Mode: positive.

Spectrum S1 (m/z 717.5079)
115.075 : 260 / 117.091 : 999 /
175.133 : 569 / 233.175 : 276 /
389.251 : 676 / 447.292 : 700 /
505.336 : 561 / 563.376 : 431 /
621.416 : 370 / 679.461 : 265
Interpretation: Ranked ion formulas (unconfirmed): C46H69O6+ (88% of fragment height). RT 9.2 min.

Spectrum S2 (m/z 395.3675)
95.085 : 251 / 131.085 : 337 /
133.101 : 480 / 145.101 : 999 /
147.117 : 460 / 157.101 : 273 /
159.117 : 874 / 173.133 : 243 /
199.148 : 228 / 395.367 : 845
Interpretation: Ion formula probably C29H47+. Likely class: Steroids and steroid derivatives. Confidence 0.88. RT 9.2 min.
Possible structures (probability): Ikshusterol, CCC(CCC(C)C1CCC2C3C(O)C=C4CC(O)CCC4(C)C3CCC12C)C(C)C as [M+H-2H2O]+ 0.19; Stigmast-4-ene-3,6-diol, CCC(CCC(C)C1CCC2C3CC(O)C4=CC(O)CCC4(C)C3CCC12C)C(C)C as [M+H-2H2O]+ 0.04; CCC(CCC(C)C1CCC2C3C=CC4=CC=CCC4(C)C3CCC12C)C(C)C as [M+H]+ 0.04; other 0.73
Peaks: 95.085 C7H11+; 131.085 C10H11+; 133.101 C10H13+; 145.101 C11H13+; 147.117 C11H15+; 157.101 C12H13+; 159.117 C12H15+; 173.133 C13H17+; 199.148 C15H19+; 395.367 C29H47+ precursor

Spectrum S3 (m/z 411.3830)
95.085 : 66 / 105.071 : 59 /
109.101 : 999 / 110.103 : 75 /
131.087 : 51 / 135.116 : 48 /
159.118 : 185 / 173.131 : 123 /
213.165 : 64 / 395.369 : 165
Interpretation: Likely formula C26H50O3 ([M+H]+, ion C26H51O3+). This scan alone may not settle the call. Confidence 0.87. RT 9.3 min.
Peaks: 95.085 C7H11+; 105.071 C8H9+; 109.101 C8H13+; 135.116 C10H15+; 159.118 C12H15+; 173.131 C13H17+

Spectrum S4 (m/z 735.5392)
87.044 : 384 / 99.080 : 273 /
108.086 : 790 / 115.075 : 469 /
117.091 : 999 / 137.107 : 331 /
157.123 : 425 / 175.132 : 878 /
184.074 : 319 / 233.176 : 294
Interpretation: Ion formula probably C42H76N2O6P+. This scan alone may not settle the call. Confidence 0.54. RT 9.4 min.
Peaks: 87.044 C4H7O2+; 99.080 C6H11O+; 115.075 C6H11O2+; 117.091 C6H13O2+; 137.107 C8H13N2+; 157.123 C9H17O2+; 175.132 C9H19O3+

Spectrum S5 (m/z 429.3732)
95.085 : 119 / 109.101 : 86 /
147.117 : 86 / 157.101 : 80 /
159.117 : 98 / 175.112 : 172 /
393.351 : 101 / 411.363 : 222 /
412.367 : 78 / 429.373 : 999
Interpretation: Tentatively CCC(CCC(C)C1CCC2C3C(=O)C=C4CC(O)CCC4(C)C3CCC12C)C(C)C or a related isomer (C29H48O2, [M+H]+). Likely class: Steroids and steroid derivatives. Confidence 0.51. RT 9.4 min.
Possible structures for C29H48O2 [M+H]+ (probability): CCC(CCC(C)C1CCC2C3C(=O)C=C4CC(O)CCC4(C)C3CCC12C)C(C)C 0.24; 6alpha-hydroxystigmast-4-en-3-one, CCC(CCC(C)C1CCC2C3CC(O)C4=CC(=O)CCC4(C)C3CCC12C)C(C)C 0.10; CCC(CCC(C)C1CCC2C3C(C=O)=C4CC(O)CCC4(C)C3CCC12C)C(C)C 0.05; other 0.61
Peaks: 95.085 C7H11+; 109.101 C8H13+; 147.117 C11H15+; 157.101 C12H13+; 159.117 C12H15+; 175.112 C12H15O+; 393.351 C29H45+ loss of 2 H2O; 411.363 C29H47O+ loss of H2O; 429.373 C29H49O2+ precursor

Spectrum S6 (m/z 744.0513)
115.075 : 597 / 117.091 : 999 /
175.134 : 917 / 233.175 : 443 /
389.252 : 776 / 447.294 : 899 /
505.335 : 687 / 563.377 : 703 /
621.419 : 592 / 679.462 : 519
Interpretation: No annotation. RT 9.4 min.

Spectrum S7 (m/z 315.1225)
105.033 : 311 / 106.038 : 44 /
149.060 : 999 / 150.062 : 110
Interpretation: Likely Diethylene glycol dibenzoate, O=C(OCCOCCOC(=O)c1ccccc1)c1ccccc1 or a close isomer (C18H18O5, [M+H]+). Confidence 0.89. RT 9.5 min.
Possible structures for C18H18O5 [M+H]+ (probability): Diethylene glycol dibenzoate, O=C(OCCOCCOC(=O)c1ccccc1)c1ccccc1 0.42; other 0.58
Peaks: 105.033 C7H5O+; 149.060 C9H9O2+

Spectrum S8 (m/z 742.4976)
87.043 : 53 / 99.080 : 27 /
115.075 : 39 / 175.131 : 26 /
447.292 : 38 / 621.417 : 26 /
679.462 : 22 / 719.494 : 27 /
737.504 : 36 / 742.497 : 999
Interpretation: Small ions: 87.043 C4H7O2+. RT 9.6 min.

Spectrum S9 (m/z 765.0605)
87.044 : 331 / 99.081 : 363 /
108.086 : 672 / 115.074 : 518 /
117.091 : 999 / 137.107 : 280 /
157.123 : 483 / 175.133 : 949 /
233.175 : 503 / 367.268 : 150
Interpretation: Small ions: 137.107 C8H13N2+, 99.081 C6H11O+, 87.044 C4H7O2+. RT 9.6 min.

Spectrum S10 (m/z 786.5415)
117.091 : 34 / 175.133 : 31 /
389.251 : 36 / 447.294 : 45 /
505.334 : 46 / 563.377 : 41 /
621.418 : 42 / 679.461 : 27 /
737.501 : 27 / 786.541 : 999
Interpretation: Likely the lipid PC O-36:6 (C44H78NO7P, [M+Na]+). Another ion of the same compound would help confirm this. Confidence 0.74. RT 9.6 min.
Peaks: 117.091 C6H13O2+; 175.133 C9H19O3+; 786.541 C44H78NNaO7P+ precursor

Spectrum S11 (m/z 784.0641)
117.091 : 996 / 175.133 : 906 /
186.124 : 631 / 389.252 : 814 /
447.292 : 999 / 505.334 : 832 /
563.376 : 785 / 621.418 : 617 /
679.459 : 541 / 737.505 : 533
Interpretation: Unassigned. RT 9.6 min.

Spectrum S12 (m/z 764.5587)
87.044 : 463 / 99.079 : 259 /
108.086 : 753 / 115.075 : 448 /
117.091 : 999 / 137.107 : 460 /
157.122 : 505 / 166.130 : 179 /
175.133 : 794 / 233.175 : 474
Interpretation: Ion formula probably C44H79NO7P+. This scan alone may not settle the call. Confidence 0.70. RT 9.6 min.
Peaks: 87.044 C4H7O2+; 115.075 C6H11O2+; 117.091 C6H13O2+; 157.122 C9H17O2+; 175.133 C9H19O3+; 233.175 C12H25O4+

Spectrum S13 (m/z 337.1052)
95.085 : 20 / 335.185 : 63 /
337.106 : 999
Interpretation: Ion formula probably C18H18NaO5+. This scan alone may not settle the call. RT 9.6 min.

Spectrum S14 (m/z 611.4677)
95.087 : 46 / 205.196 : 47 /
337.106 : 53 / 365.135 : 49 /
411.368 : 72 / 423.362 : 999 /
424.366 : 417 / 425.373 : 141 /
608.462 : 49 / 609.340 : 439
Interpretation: Likely formula C39H62O5 ([M+H]+, ion C39H63O5+). This scan alone may not settle the call. Confidence 0.81. RT 9.7 min.
Peaks: 95.087 C7H11+; 205.196 C15H25+; 423.362 C30H47O+

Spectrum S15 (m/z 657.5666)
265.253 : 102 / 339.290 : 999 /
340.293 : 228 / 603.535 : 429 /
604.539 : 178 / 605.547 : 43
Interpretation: Ion formula probably C39H77O7+. RT 9.7 min.
Peaks: 265.253 C18H33O+; 339.290 C21H39O3+; 603.535 C39H71O4+ loss of 3 H2O

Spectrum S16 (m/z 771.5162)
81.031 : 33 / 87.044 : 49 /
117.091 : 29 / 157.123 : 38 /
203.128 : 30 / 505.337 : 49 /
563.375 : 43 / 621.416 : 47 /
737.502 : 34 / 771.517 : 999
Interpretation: Small ions: 157.123 C9H17O2+, 87.044 C4H7O2+. RT 9.7 min.

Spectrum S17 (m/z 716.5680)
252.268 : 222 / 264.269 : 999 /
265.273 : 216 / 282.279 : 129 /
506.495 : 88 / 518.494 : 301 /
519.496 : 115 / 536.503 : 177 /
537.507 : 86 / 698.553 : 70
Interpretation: Likely the lipid HexCer 34:1;O3 (C40H77NO9, [M+H]+). Confidence 0.71. RT 9.8 min.
Peaks: 252.268 C17H34N+; 264.269 C18H34N+; 282.279 C18H36NO+; 506.495 C33H64NO2+; 518.494 C34H64NO2+; 536.503 C34H66NO3+; 698.553 C40H76NO8+ loss of H2O

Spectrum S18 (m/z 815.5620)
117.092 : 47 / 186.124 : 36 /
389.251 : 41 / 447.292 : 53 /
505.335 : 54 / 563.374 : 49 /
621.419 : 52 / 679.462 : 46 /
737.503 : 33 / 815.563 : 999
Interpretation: Ion formula probably C46H81NaO8P+. Another ion of the same compound would help confirm this. RT 9.8 min.

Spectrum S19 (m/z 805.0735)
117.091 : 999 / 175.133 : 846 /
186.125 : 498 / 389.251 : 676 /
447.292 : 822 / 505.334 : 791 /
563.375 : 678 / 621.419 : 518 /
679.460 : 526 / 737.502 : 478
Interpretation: Unknown. RT 9.8 min.

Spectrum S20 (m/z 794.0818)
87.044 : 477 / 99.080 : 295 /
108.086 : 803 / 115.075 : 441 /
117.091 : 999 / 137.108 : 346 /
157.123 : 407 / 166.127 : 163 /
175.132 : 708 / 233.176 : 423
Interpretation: Small ions: 137.108 C8H13N2+, 87.044 C4H7O2+. RT 9.8 min.

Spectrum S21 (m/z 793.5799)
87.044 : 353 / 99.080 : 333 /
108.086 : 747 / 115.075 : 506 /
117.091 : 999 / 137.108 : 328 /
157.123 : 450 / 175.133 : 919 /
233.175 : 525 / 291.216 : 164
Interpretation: Small ions: 157.123 C9H17O2+, 137.108 C8H13N2+, 87.044 C4H7O2+. RT 9.8 min.

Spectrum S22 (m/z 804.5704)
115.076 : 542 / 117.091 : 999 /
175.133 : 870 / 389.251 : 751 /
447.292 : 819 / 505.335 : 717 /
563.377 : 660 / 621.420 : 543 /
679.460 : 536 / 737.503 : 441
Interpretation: Not annotated. RT 9.8 min.

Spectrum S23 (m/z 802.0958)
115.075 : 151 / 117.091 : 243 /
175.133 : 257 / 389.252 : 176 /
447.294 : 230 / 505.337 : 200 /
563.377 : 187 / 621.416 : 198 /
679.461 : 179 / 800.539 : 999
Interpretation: Unknown. RT 9.9 min.

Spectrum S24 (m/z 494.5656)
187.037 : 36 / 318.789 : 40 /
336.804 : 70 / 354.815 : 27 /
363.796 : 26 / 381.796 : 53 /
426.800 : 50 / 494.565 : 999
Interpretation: Likely inorganic or metal-containing ion. Confidence 0.80. RT 10.0 min.

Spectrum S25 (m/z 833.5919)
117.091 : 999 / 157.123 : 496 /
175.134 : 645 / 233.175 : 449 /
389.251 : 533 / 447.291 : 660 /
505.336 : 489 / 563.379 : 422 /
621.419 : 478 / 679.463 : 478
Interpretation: Small ions: 157.123 C9H17O2+. RT 10.0 min.

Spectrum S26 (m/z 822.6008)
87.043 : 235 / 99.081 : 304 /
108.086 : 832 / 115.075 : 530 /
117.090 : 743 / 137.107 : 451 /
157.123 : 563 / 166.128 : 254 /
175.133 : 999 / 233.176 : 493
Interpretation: Small ions: 137.107 C8H13N2+, 87.043 C4H7O2+. RT 10.0 min.

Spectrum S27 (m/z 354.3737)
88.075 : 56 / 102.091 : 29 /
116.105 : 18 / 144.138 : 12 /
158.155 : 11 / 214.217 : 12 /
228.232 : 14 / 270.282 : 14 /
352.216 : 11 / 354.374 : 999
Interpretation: Tentatively N-undecyldodecanamide, CCCCCCCCCCCNC(=O)CCCCCCCCCCC or a related isomer (C23H47NO, [M+H]+). Likely class: Fatty Acyls. Confidence 0.52. RT 10.1 min.
Peaks: 88.075 C4H10NO+; 102.091 C5H12NO+; 144.138 C8H18NO+; 158.155 C9H20NO+; 214.217 C13H28NO+; 228.232 C14H30NO+; 354.374 C23H48NO+ precursor

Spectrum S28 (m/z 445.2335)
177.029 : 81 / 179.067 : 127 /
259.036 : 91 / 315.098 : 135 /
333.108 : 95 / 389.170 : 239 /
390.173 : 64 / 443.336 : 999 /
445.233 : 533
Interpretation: Ion formula probably C20H39NaO7P+. RT 10.1 min.

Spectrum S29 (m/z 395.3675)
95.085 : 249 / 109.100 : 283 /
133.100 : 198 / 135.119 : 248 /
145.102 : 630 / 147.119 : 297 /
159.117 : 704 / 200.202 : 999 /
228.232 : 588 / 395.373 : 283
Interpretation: Ion formula probably C29H47+. This scan alone may not settle the call. Some main peaks are unassigned, so the spectrum may be mixed. RT 10.3 min.

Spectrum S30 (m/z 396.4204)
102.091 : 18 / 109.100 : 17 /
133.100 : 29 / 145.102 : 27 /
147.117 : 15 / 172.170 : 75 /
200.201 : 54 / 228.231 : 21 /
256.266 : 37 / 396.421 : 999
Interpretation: Likely formula C26H53NO ([M+H]+, ion C26H54NO+). RT 10.3 min.

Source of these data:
Sample origin: Homo sapiens
Acquired on: maXis
Preparation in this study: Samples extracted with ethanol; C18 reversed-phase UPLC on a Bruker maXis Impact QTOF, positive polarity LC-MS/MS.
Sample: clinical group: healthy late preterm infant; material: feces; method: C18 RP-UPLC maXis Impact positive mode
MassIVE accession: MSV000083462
